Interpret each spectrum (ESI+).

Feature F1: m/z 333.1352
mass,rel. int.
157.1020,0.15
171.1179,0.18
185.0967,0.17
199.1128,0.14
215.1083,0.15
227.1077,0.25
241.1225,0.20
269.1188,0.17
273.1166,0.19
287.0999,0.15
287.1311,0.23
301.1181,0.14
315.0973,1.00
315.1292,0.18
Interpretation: Precursor loses CH2O2 to 287.1311, CH2O2 + H2O to 269.1188, C6H8O6 to 157.1020. Fragments with one fitting formula: 171.1179 C13H15+, 157.1020 C12H13+. RT = 310 s

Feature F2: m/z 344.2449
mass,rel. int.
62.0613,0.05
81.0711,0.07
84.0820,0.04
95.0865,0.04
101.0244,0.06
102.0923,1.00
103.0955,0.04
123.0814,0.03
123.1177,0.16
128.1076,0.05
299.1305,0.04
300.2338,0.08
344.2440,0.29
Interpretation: Likely formula C18H33NO5 ([M+H]+, ion C18H34NO5+). RT = 310 s.
Annotated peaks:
- 344.2440 C18H34NO5+ precursor
- 128.1076 C7H14NO+
- 123.1177 C9H15+
- 102.0923 C5H12NO+
- 101.0244 C4H5O3+
- 95.0865 C7H11+
- 81.0711 C6H9+
- 62.0613 C2H8NO+

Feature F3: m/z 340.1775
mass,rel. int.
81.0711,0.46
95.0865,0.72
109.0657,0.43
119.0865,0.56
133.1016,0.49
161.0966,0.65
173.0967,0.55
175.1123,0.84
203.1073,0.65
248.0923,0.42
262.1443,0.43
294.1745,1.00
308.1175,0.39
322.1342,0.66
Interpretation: Likely formula C17H25NO6 ([M+H]+, ion C17H26NO6+). RT = 314 s.
Annotated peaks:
- 262.1443 C15H20NO3+
- 203.1073 C13H15O2+
- 175.1123 C12H15O+
- 173.0967 C12H13O+
- 161.0966 C11H13O+
- 119.0865 C9H11+
- 109.0657 C7H9O+
- 95.0865 C7H11+
- 81.0711 C6H9+

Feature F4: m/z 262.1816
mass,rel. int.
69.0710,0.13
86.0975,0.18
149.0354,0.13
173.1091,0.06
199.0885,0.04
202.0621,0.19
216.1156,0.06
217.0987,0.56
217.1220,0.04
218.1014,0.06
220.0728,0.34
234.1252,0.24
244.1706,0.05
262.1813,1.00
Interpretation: Best ion formula, uncertain: C16H24NO2+. RT = 314 s

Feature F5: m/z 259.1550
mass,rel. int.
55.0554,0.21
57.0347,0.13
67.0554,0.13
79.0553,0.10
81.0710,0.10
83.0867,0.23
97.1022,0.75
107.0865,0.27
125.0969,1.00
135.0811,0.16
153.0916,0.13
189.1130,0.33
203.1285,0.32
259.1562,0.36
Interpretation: Likely formula C13H22O5 ([M+H]+, ion C13H23O5+). RT = 328 s.
Possible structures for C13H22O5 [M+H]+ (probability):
- 5% COC(=O)CCCCCCCC(=O)OCC1CO1 (in silico)
- 4% 9-[(3-methyloxiran-2-yl)methoxy]-9-oxononanoic acid, CC1OC1COC(=O)CCCCCCCC(=O)O
- 3% 10-(oxiran-2-ylmethoxy)-10-oxodecanoic acid, O=C(O)CCCCCCCCC(=O)OCC1CO1
- 88% something else
Annotated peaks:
- 259.1562 C13H23O5+ precursor
- 203.1285 C10H19O4+
- 189.1130 C9H17O4+
- 153.0916 C9H13O2+
- 125.0969 C8H13O+
- 107.0865 C8H11+
- 97.1022 C7H13+
- 83.0867 C6H11+
- 81.0710 C6H9+
- 79.0553 C6H7+
- 67.0554 C5H7+
- 57.0347 C3H5O+
- 55.0554 C4H7+

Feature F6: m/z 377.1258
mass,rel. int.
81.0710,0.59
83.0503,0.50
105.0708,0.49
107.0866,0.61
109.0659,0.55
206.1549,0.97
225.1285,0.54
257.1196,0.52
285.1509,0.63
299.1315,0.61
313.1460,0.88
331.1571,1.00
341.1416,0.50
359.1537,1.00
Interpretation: Best ion formula, uncertain: C19H21O8+. May be an in-source fragment. RT = 339 s.
Annotated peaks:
- 257.1196 C16H17O3+
- 225.1285 C16H17O+
- 109.0659 C7H9O+
- 107.0866 C8H11+
- 105.0708 C8H9+
- 83.0503 C5H7O+
- 81.0710 C6H9+

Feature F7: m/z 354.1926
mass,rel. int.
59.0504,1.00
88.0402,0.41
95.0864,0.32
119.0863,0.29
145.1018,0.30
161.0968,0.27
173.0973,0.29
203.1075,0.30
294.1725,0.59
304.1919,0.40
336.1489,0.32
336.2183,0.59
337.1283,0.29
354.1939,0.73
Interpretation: Best ion formula, uncertain: C18H28NO6+. RT = 342 s.
Annotated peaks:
- 354.1939 C18H28NO6+ precursor
- 294.1725 C16H24NO4+
- 203.1075 C13H15O2+
- 173.0973 C12H13O+
- 161.0968 C11H13O+
- 145.1018 C11H13+
- 119.0863 C9H11+
- 95.0864 C7H11+
- 59.0504 C3H7O+

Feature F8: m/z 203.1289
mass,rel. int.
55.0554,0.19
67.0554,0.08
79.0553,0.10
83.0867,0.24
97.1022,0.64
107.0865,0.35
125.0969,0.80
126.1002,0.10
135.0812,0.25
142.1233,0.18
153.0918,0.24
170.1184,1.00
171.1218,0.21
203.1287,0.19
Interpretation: The ion is C10H19O4+. RT = 364 s.
Annotated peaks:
- 203.1287 C10H19O4+ precursor
- 153.0918 C9H13O2+
- 125.0969 C8H13O+
- 107.0865 C8H11+
- 97.1022 C7H13+
- 83.0867 C6H11+
- 79.0553 C6H7+
- 67.0554 C5H7+
- 55.0554 C4H7+

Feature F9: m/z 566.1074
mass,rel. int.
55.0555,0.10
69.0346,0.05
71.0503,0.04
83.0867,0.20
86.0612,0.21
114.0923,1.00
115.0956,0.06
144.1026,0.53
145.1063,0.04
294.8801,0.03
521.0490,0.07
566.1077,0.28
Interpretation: Fragments with one fitting formula: 114.0923 C6H12NO+, 86.0612 C4H8NO+, 83.0867 C6H11+, 55.0555 C4H7+. RT = 364 s

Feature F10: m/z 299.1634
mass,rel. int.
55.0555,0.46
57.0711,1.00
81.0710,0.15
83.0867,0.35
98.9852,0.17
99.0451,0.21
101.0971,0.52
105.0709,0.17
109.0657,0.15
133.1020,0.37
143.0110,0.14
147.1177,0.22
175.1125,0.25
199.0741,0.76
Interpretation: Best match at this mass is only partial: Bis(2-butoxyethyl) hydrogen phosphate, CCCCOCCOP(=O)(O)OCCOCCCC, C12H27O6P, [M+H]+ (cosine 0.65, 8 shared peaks). Tentative formulas, best first: C12H28O6P+ (95% of fragment height). Fragments with one fitting formula: 147.1177 C11H15+, 109.0657 C7H9O+, 105.0709 C8H9+, 101.0971 C6H13O+, 99.0451 C5H7O2+, 83.0867 C6H11+, 81.0710 C6H9+, 57.0711 C4H9+, 55.0555 C4H7+. RT = 373 s

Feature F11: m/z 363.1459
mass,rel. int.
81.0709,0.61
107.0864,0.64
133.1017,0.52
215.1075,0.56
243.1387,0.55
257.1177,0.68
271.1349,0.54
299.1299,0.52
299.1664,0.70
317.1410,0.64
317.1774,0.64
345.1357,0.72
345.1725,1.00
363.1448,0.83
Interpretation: Likely formula C19H22O7 ([M+H]+, ion C19H23O7+). RT = 392 s.
Possible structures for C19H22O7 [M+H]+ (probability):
- 14% Nagilactone C, CC(C)c1oc(=O)cc2c1C(O)C1OC(=O)C3(C)C(O)C4OC4C2(C)C13
- 4% CC1C(=O)OC2CC34C5OC(=O)C3(OC3OC(=O)C(C)C34C(C)C5C)C21
- 82% something else
Annotated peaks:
- 363.1448 C19H23O7+ precursor
- 345.1357 C19H21O6+
- 317.1410 C18H21O5+
- 299.1299 C18H19O4+
- 271.1349 C17H19O3+
- 257.1177 C16H17O3+
- 243.1387 C16H19O2+
- 215.1075 C14H15O2+
- 107.0864 C8H11+
- 81.0709 C6H9+

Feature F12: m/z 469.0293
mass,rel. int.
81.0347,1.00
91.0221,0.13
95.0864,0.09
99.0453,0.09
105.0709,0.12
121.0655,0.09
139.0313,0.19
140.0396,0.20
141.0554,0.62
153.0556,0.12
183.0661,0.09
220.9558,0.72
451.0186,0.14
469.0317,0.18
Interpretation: Precursor loses H2O to 451.0186. Fragments with one fitting formula: 105.0709 C8H9+, 99.0453 C5H7O2+, 95.0864 C7H11+, 81.0347 C5H5O+. RT = 400 s

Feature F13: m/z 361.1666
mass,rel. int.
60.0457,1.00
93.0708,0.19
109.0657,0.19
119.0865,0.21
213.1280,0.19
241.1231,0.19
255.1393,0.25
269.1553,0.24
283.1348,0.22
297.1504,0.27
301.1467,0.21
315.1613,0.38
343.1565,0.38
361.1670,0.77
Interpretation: Likely formula C20H24O6 ([M+H]+, ion C20H25O6+). RT = 404 s.
Annotated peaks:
- 361.1670 C20H25O6+ precursor
- 343.1565 C20H23O5+
- 315.1613 C19H23O4+
- 301.1467 C18H21O4+
- 297.1504 C19H21O3+
- 283.1348 C18H19O3+
- 269.1553 C18H21O2+
- 255.1393 C17H19O2+
- 241.1231 C16H17O2+
- 213.1280 C15H17O+
- 119.0865 C9H11+
- 109.0657 C7H9O+
- 93.0708 C7H9+

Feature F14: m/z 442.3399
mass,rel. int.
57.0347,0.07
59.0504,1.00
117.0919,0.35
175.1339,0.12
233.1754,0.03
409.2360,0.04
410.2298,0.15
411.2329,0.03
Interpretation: Tentatively PPG (7), CC(O)COC(C)COC(C)COC(C)COC(C)COC(C)COC(C)CO (C21H44O8, [M+NH4]+). Class: Organooxygen compounds. RT = 418 s.
Possible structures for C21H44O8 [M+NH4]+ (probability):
- 69% PPG (7), CC(O)COC(C)COC(C)COC(C)COC(C)COC(C)COC(C)CO
- 5% CC(O)COCC(C)OCC(C)OCC(C)OCC(C)OCC(C)OCC(C)O
- 26% something else
Annotated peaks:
- 175.1339 C9H19O3+
- 117.0919 C6H13O2+
- 59.0504 C3H7O+
- 57.0347 C3H5O+

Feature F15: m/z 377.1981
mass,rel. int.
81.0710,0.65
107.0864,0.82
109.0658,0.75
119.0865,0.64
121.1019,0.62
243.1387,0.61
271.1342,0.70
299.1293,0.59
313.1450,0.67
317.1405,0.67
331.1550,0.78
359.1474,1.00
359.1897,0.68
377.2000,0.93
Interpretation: Likely formula C21H28O6 ([M+H]+, ion C21H29O6+). RT = 431 s.
Annotated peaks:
- 377.2000 C21H29O6+ precursor
- 331.1550 C19H23O5+
- 317.1405 C18H21O5+
- 313.1450 C19H21O4+
- 299.1293 C18H19O4+
- 271.1342 C17H19O3+
- 243.1387 C16H19O2+
- 119.0865 C9H11+
- 109.0658 C7H9O+
- 107.0864 C8H11+
- 81.0710 C6H9+

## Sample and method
Source given for the study: environmental samples
Study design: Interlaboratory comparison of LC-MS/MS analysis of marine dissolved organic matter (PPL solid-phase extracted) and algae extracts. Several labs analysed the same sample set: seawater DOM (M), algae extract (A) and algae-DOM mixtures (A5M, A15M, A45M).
Method: laboratory 12
Material: algae extract 45% in marine DOM
Extract: PPL solid-phase extraction
Title: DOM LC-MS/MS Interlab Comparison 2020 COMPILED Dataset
